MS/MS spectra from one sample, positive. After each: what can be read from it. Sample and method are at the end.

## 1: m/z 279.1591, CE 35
strong (>30%): 59.0495 [C3H7O+] 149.0239 [C8H5O3+]
medium (5-30%): 57.0703 [C4H9+] 71.0860 [C5H11+] 85.1015 [C6H13+] 103.0759 [C5H11O2+] 201.0468 219.0580
weak (<5%): 58.0735 60.0528 72.0891 86.1050 104.0793 121.0289 121.0863 145.8551 256.2414 257.8488
-> Likely formula C16H22O4 ([M+H]+, ion C16H23O4+). Class: Benzene and substituted derivatives. The spectrum may be mixed. Elutes at 10.2 min.
Ranked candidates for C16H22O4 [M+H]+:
  Octyl hydrogen phthalate, CCCCCCCCOC(=O)c1ccccc1C(=O)O, p=0.21
  Diisobutyl phthalate, CC(C)COC(=O)c1ccccc1C(=O)OCC(C)C, p=0.08
  Dibutyl phthalate, CCCCOC(=O)c1ccccc1C(=O)OCCCC, p=0.05
  not listed, p=0.66

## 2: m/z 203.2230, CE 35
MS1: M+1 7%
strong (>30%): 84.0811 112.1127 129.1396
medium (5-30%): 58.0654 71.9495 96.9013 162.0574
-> Best structure, with high confidence: Spermine, NCCCNCCCCNCCCN (C10H26N4, [M+H]+). Much of the strong signal is not assigned to this ion. Elutes at 10.2 min.

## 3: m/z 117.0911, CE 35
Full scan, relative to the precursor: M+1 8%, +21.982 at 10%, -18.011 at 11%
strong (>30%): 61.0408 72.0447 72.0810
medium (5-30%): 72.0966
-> Likely formula C6H12O2 ([M+H]+, ion C6H13O2+). Much of the strong signal is not assigned to this ion. Elutes at 10.2 min.

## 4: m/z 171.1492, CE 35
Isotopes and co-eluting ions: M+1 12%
strong (>30%): 55.0545 [C4H7+] 72.0449 [C3H6NO+ (C6H13N lost)] 89.0714 [C3H9N2O+ (C6H10 lost)] 171.1496 [precursor]
medium (5-30%): 74.0653 83.0859 [C6H11+ (C3H8N2O lost)] 94.9300 95.8920 105.9083 112.8962
-> Tentatively 3-Cyclohexyl-1,1-dimethylurea, CN(C)C(=O)NC1CCCCC1 (C9H18N2O, [M+H]+). Elutes at 10.2 min.
Ranked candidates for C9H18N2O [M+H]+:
  3-Cyclohexyl-1,1-dimethylurea, CN(C)C(=O)NC1CCCCC1, p=0.60
  N,N,4,4,6-pentamethyl-5,6-dihydro-1,3-oxazin-2-amine, CC1CC(C)(C)N=C(N(C)C)O1, p=0.05
  not listed, p=0.35

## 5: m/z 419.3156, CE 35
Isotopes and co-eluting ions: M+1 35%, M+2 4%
strong (>30%): 71.0860 85.1015 149.0238
medium (5-30%): 57.0701 112.8962 134.1165 256.8512
-> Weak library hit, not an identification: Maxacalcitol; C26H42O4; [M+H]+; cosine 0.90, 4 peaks. Ranked ion formulas (unconfirmed): C26H43O4+ (72% of fragment height). If C26H43O4+: main product ions: 149.0238 C8H5O3+, 85.1015 C6H13+, 71.0860 C5H11+, 57.0701 C4H9+. Elutes at 10.2 min.

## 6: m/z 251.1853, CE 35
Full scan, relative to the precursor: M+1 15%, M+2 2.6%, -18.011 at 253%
strong (>30%): 59.0496 [C3H7O+]
medium (5-30%): 57.0338 [C3H5O+] 117.0913 [C6H13O2+] 176.8764 203.1068 237.7385
-> Tentatively Tetrapropylene glycol, CC(O)COC(C)COC(C)COC(C)CO (C12H26O5, [M+H]+). Class: Organooxygen compounds. Elutes at 10.2 min.
Ranked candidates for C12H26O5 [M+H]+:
  Tetrapropylene glycol, CC(O)COC(C)COC(C)COC(C)CO, p=0.53
  CC(O)COC(C)COCC(C)OCC(C)O, p=0.06
  1-[2-[2-(2-hydroxypropoxy)propoxy]propoxy]propan-2-ol, CC(O)COCC(C)OCC(C)OCC(C)O, p=0.05
  CC(O)COCC(C)OC(C)COCC(C)O, p=0.05
  3-[3-[3-(3-hydroxypropoxy)propoxy]propoxy]propan-1-ol, OCCCOCCCOCCCOCCCO, p=0.05
  not listed, p=0.26

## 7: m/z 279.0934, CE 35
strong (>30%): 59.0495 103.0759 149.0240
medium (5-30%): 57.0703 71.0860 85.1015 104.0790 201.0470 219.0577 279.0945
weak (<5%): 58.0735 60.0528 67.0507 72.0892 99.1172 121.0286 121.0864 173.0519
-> Tentative composition C18H16OP+. Much of the strong signal is not assigned to this ion. The spectrum may be mixed. Elutes at 10.2 min.

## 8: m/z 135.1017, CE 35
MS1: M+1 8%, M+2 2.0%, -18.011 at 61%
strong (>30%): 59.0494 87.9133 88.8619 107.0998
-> Likely formula C6H14O3 ([M+H]+, ion C6H15O3+). Much of the strong signal is not assigned to this ion. Elutes at 10.2 min.

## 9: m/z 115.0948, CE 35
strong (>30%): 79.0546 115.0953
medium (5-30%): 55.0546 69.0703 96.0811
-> Tentatively Caprolactam, OC1=NCCCCC1 (C6H11NO, [M+H]+). What was isolated is the M+1 isotope of that ion. The spectrum may be mixed. Elutes at 10.2 min.

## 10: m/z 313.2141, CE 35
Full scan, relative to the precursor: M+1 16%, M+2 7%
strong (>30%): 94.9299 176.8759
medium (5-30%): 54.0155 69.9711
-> Ion formula C16H34KO3+; adduct and structure open. This ion alone may not settle the call. Much of the strong signal is not assigned to this ion. Elutes at 10.2 min.

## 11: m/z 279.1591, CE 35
strong (>30%): 59.0496 [C3H7O+] 149.0240 [C8H5O3+]
medium (5-30%): 57.0703 [C4H9+] 59.0511 71.0860 [C5H11+] 85.1015 [C6H13+] 103.0759 [C5H11O2+] 121.0289 [C7H5O2+] 201.0467 219.0580
weak (<5%): 58.0736 60.0527 89.0479 104.0791 121.0864 178.8741
-> Likely formula C16H22O4 ([M+H]+, ion C16H23O4+). Class: Benzene and substituted derivatives. The spectrum may be mixed. Elutes at 10.2 min.
Ranked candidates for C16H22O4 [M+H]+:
  Dibutyl phthalate, CCCCOC(=O)c1ccccc1C(=O)OCCCC, p=0.30
  Diisobutyl phthalate, CC(C)COC(=O)c1ccccc1C(=O)OCC(C)C, p=0.07
  Octyl hydrogen phthalate, CCCCCCCCOC(=O)c1ccccc1C(=O)O, p=0.06
  not listed, p=0.57

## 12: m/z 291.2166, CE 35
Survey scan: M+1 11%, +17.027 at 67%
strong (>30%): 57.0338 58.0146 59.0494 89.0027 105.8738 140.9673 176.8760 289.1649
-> Tentative composition C15H31O5+. Much of the strong signal is not assigned to this ion. Elutes at 10.2 min.

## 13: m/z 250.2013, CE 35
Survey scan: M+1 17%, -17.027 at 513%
strong (>30%): 57.0338 [C3H5O+]
medium (5-30%): 59.0496 [C3H7O+] 81.0700 [C6H9+] 99.0810 [C6H11O+] 115.0757 [C6H11O2+] 117.1494 157.1229 [C9H17O2+ (C3H11NO2 lost)] 165.1967 176.8759
-> Tentative composition C12H28NO4+. Elutes at 10.2 min.
Ranked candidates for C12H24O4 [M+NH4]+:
  C=CCOCC(C)OCC(C)OCC(C)O, p=0.31
  2-[2-(2-prop-2-enoxypropoxy)propoxy]propan-1-ol, C=CCOC(C)COC(C)COC(C)CO, p=0.05
  not listed, p=0.64

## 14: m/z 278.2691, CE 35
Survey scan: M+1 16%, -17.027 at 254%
strong (>30%): 57.0703 [C4H9+] 59.0496 [C3H7O+] 71.0860 [C5H11+] 103.0759 [C5H11O2+]
medium (5-30%): 85.1017 [C6H13+] 121.0865 [C5H13O3+] 149.0239
weak (<5%): 83.0859 99.1173 139.1483 219.0576
-> Tentatively 1-[2-(2-methoxyethoxy)ethoxy]decane, CCCCCCCCCCOCCOCCOC or a related isomer (C15H32O3, [M+NH4]+). Class: Organooxygen compounds. Elutes at 10.2 min.
Ranked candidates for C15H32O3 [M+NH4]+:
  1-[2-(2-methoxyethoxy)ethoxy]decane, CCCCCCCCCCOCCOCCOC, p=0.52
  2-(1-decoxypropan-2-yloxy)ethanol, CCCCCCCCCCOCC(C)OCCO, p=0.04
  not listed, p=0.44

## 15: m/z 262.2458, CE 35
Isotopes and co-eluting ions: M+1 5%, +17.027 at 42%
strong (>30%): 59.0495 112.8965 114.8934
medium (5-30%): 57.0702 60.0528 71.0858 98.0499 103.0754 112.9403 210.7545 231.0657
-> Ion formula C15H33O3+; adduct and structure open. What was isolated is the M+1 isotope of that ion. Elutes at 10.2 min.

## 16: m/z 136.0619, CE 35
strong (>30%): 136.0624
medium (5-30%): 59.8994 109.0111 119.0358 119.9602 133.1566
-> Ion formula C5H6N5+; adduct and structure open. Elutes at 10.2 min.

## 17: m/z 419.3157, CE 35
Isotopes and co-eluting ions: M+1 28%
strong (>30%): 71.0860 149.0239
medium (5-30%): 57.0702 63.9056 85.1014 112.8961 165.0782 312.9638 339.8819
-> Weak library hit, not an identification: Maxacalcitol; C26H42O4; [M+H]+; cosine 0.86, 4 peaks. Ranked ion formulas (unconfirmed): C26H43O4+ (62% of fragment height). If C26H43O4+: fragments: 149.0239 C8H5O3+, 85.1014 C6H13+, 71.0860 C5H11+, 57.0702 C4H9+. Elutes at 10.2 min.

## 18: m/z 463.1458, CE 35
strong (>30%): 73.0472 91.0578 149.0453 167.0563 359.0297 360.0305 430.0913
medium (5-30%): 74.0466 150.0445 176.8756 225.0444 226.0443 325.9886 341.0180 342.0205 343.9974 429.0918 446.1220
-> Reads as siloxane background ion. Elutes at 10.2 min.

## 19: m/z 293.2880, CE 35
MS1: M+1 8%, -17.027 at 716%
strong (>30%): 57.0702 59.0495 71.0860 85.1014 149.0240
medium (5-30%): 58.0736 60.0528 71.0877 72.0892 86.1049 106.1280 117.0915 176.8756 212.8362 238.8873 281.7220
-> Likely formula C16H34O3 ([M+NH4]+, ion C16H38NO3+). What was isolated is the M+1 isotope of that ion. Elutes at 10.2 min.

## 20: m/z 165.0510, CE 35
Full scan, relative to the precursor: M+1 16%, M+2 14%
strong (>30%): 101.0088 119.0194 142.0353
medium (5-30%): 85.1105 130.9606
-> Reads as magnesium adduct ion (MgC6H9N2O2+). Elutes at 10.2 min.

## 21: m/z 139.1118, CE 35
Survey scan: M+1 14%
strong (>30%): 69.0337 [C4H5O+ (C5H10 lost)] 139.1122 [precursor]
medium (5-30%): 69.0356 83.0496 [C5H7O+ (C4H8 lost)] 94.9301 116.1248 127.9713
-> Tentatively Isophorone, CC1=CC(=O)CC(C)(C)C1 or a related isomer (C9H14O, [M+H]+). A better scan would help confirm this. Elutes at 10.2 min.
Ranked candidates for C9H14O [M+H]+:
  Isophorone, CC1=CC(=O)CC(C)(C)C1, p=0.48
  3,4,5-trimethylcyclohex-2-en-1-one, CC1=CC(=O)CC(C)C1C, p=0.06
  4-ethyl-3,4-dimethylcyclopent-2-en-1-one, CCC1(C)CC(=O)C=C1C, p=0.05
  5-ethyl-3-methylcyclohex-2-en-1-one, CCC1CC(=O)C=C(C)C1, p=0.03
  not listed, p=0.38

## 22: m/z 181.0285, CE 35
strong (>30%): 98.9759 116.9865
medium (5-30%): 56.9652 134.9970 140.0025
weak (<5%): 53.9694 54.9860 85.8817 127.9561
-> Reads as inorganic or metal-containing ion. Elutes at 10.2 min.

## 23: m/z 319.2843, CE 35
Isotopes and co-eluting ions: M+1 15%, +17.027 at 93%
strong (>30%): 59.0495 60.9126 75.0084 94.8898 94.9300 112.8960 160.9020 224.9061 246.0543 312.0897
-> Tentative composition C18H39O4+. This ion alone may not settle the call. Much of the strong signal is not assigned to this ion. Elutes at 10.2 min.

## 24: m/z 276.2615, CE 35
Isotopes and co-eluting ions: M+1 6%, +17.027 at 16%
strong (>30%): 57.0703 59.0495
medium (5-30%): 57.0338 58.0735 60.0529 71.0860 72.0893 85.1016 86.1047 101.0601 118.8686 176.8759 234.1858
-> Likely formula C16H34O3 ([M+H]+, ion C16H35O3+). What was isolated is the M+1 isotope of that ion. Elutes at 10.2 min.

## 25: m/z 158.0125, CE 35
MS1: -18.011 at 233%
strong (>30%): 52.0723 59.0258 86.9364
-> Reads as inorganic or metal-containing ion. A better scan would help confirm this. Elutes at 10.2 min.

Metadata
Organism: Vibrio cholerae
MS platform: Thermo Fusion Orbitrap
Material: bacterial cells
Strain: N16961 background
Method: hilic pos
Sample: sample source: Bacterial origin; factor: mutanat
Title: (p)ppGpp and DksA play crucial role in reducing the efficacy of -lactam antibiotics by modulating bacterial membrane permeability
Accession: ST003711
